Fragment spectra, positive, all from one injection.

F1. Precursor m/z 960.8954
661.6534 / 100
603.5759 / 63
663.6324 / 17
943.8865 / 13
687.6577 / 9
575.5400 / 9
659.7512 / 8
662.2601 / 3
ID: Best ion formula, uncertain: C61H118NO6+. Observed at 30.3 min.

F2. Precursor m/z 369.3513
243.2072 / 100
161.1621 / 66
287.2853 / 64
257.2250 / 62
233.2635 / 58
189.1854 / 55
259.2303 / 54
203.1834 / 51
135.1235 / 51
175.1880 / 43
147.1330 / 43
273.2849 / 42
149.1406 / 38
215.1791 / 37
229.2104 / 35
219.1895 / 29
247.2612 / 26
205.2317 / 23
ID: The ion is C27H45+. This scan alone may not settle the call. Some main peaks are unassigned, so the spectrum may be mixed. Observed at 30.3 min.

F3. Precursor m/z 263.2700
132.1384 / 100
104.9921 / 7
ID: Best ion formula, uncertain: C14H35N2O2+. Estimated probability 0.74. Observed at 30.4 min.
Assigned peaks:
132.1384 C7H18NO+

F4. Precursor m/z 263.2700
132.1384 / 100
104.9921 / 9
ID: Best ion formula, uncertain: C14H35N2O2+. Estimated probability 0.74. Observed at 30.1 min.
Assigned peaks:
132.1384 C7H18NO+

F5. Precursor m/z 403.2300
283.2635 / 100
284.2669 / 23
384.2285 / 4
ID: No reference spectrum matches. Formula candidates: C24H35O3S+ 0.29. Observed at 29.9 min.

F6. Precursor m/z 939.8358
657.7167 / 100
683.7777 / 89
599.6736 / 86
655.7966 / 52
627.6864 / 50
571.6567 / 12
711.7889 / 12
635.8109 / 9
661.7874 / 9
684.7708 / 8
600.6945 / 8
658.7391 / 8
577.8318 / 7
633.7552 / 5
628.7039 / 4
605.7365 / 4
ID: Best ion formula, uncertain: C61H111O6+. This scan alone may not settle the call. Observed at 30.2 min.

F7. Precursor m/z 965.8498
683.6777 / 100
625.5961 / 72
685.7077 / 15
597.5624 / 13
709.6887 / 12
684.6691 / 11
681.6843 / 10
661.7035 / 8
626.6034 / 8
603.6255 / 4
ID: The ion is C61H114NaO6+. This scan alone may not settle the call. Observed at 30.3 min.

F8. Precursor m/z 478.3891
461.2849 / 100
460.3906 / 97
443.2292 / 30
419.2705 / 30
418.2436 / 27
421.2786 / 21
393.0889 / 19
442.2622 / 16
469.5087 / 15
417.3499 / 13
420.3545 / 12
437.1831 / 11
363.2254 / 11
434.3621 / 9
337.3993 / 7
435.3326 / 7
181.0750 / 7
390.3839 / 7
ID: Best ion formula, uncertain: C29H52NO4+. This scan alone may not settle the call. Observed at 30.0 min.

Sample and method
Species: Homo sapiens
Acquired on: LTQ Velos ETD
Method: LC-MS/MS lipidomics, positive mode
Material: blood plasma
Title: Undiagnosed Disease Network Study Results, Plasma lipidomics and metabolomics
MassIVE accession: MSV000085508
